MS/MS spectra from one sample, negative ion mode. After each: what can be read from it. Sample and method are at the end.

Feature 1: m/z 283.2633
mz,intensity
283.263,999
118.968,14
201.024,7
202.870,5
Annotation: Ion formula C18H35O2-; adduct and structure open. Observed at 710 s. Collision energy 30.

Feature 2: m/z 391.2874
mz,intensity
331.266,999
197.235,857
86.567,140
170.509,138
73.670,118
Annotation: Ion formula probably C21H43O4S-. This scan alone may not settle the call. Observed at 677 s. Collision energy 30.

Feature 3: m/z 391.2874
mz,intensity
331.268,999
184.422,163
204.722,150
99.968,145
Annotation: Ion formula probably C21H43O4S-. This scan alone may not settle the call. Observed at 672 s. Collision energy 30.

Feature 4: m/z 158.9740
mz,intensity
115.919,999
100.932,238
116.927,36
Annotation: Reads as inorganic or metal-containing ion. (p = 0.80). Observed at 690 s. Collision energy 30.

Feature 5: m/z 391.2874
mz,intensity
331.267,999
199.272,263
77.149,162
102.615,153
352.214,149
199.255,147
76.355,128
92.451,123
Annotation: Ion formula probably C21H43O4S-. This scan alone may not settle the call. Some main peaks are unassigned, so the spectrum may be mixed. Observed at 709 s. Collision energy 30.

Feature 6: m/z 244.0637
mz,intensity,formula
184.042,999,C8H10NO2S- (loss of C2H4O2)
166.032,103,C8H8NOS- (loss of C2H6O3)
203.068,28,
136.090,23,
225.998,22,
73.942,20,
Annotation: Ion formula C10H14NO4S-; adduct and structure open. This scan alone may not settle the call. (p = 0.93). Observed at 721 s. Collision energy 30.

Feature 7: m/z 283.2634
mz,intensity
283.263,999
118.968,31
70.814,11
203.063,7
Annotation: Ion formula C18H35O2-; adduct and structure open. This scan alone may not settle the call. Observed at 718 s. Collision energy 30.

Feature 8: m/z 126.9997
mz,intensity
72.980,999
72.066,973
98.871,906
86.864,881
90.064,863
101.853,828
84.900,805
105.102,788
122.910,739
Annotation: Reads as inorganic or metal-containing ion. (p = 0.65). Observed at 687 s. Collision energy 30.

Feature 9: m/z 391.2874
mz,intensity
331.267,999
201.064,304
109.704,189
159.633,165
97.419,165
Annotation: Ion formula probably C21H43O4S-. This scan alone may not settle the call. Observed at 707 s. Collision energy 30.

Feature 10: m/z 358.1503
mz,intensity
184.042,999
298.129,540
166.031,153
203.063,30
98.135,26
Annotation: Mass differences fit C2H4O2 to 298.129. Ranked ion formulas (unconfirmed): C17H28NO3S2- (86% of fragment height). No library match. Observed at 708 s. Collision energy 30.

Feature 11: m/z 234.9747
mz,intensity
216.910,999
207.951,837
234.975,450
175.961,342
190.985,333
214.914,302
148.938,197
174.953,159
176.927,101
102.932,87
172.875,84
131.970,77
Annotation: Reads as inorganic or metal-containing ion. (p = 0.80). Observed at 662 s. Collision energy 30.

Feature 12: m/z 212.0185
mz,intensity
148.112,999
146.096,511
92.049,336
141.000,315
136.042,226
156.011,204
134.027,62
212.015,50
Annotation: Formula: undetermined. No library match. Observed at 696 s. Collision energy 30.

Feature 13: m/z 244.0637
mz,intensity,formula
184.042,999,C8H10NO2S- (loss of C2H4O2)
166.032,116,C8H8NOS- (loss of C2H6O3)
201.216,22,
Annotation: Ion formula probably C10H14NO4S-. (p = 0.79). Observed at 706 s. Collision energy 30.

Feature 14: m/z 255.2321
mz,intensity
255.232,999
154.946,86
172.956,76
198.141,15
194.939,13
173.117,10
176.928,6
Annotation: Ion formula probably C16H31O2-. Observed at 711 s. Collision energy 30.

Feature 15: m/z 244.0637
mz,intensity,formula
184.042,999,C8H10NO2S- (loss of C2H4O2)
166.031,107,C8H8NOS- (loss of C2H6O3)
201.128,31,
187.574,25,
Annotation: Ion formula probably C10H14NO4S-. This scan alone may not settle the call. (p = 0.88). Observed at 713 s. Collision energy 30.

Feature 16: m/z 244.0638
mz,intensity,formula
184.042,999,C8H10NO2S- (loss of C2H4O2)
166.032,102,C8H8NOS- (loss of C2H6O3)
203.048,23,
91.079,22,
238.208,22,
Annotation: Ion formula probably C10H14NO4S-. This scan alone may not settle the call. (p = 0.81). Observed at 674 s. Collision energy 30.

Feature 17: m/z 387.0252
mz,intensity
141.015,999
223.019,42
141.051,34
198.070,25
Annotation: Likely salt cluster ion: C10H15O10Na4-. (p = 0.79). Observed at 699 s. Collision energy 30.

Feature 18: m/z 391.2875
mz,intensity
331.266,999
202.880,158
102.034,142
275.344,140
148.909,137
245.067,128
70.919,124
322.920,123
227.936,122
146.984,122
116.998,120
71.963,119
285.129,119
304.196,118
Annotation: Ion formula probably C21H43O4S-. This scan alone may not settle the call. Some main peaks are unassigned, so the spectrum may be mixed. Observed at 697 s. Collision energy 30.

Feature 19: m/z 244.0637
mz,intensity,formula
184.042,999,C8H10NO2S- (loss of C2H4O2)
166.032,86,C8H8NOS- (loss of C2H6O3)
201.231,22,
Annotation: Ion formula probably C10H14NO4S-. This scan alone may not settle the call. (p = 0.89). Observed at 708 s. Collision energy 30.

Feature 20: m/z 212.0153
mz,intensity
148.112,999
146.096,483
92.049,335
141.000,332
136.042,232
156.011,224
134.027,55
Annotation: Formula: undetermined. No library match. The spectrum may be mixed. Observed at 683 s. Collision energy 30.

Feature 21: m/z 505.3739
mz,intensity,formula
445.352,999,C25H49O6- (loss of C2H4O2)
331.266,176,
176.986,126,
313.258,46,
255.963,35,
188.104,32,
220.229,27,
Annotation: Ion formula probably C27H53O8-. This scan alone may not settle the call. (p = 0.86). Observed at 679 s. Collision energy 30.

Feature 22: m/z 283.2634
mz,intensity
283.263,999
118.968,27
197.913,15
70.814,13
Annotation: Ion formula C18H35O2-; adduct and structure open. Observed at 723 s. Collision energy 30.

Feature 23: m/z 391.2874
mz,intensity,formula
331.266,999,C19H39O2S- (loss of C2H4O2)
201.113,255,C10H17O4-
124.347,181,
344.477,161,
Annotation: Ion formula probably C21H43O4S-. This scan alone may not settle the call. (p = 0.74). Observed at 670 s. Collision energy 30.
Candidates for C21H44O4S [M-H]-, with the chance of each: 3-octadecylsulfonylpropane-1,2-diol, CCCCCCCCCCCCCCCCCCS(=O)(=O)CC(O)CO, p=15% | none of these, p=85%

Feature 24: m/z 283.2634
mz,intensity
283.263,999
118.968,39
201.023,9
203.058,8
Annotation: Ion formula C18H35O2-; adduct and structure open. Observed at 686 s. Collision energy 30.

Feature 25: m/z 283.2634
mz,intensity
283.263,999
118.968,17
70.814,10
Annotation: Ion formula C18H35O2-; adduct and structure open. This scan alone may not settle the call. Observed at 705 s. Collision energy 30.

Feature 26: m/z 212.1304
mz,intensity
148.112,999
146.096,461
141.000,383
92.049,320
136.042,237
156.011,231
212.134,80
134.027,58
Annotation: Formula: undetermined. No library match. The spectrum may be mixed. Observed at 670 s. Collision energy 30.

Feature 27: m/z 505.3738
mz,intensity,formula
445.352,999,C25H49O6- (loss of C2H4O2)
331.267,169,
304.202,43,
313.255,37,
179.210,22,
241.002,22,
Annotation: Ion formula C27H53O8-; adduct and structure open. This scan alone may not settle the call. (p = 0.91). Observed at 710 s. Collision energy 30.

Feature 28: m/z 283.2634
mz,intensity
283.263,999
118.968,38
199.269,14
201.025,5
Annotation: Ion formula probably C18H35O2-. Observed at 712 s. Collision energy 30.

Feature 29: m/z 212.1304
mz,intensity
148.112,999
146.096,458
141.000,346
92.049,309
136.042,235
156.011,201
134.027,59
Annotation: Formula: undetermined. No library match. The spectrum may be mixed. Observed at 715 s. Collision energy 30.

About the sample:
Sample origin: Homo sapiens
Instrument: Thermo Q Exactive Plus Orbitrap
Material: jejunum lumen supernatant
Time: time point 13
Method: CSH, negative mode
This injection: factor: Time point 13
Project: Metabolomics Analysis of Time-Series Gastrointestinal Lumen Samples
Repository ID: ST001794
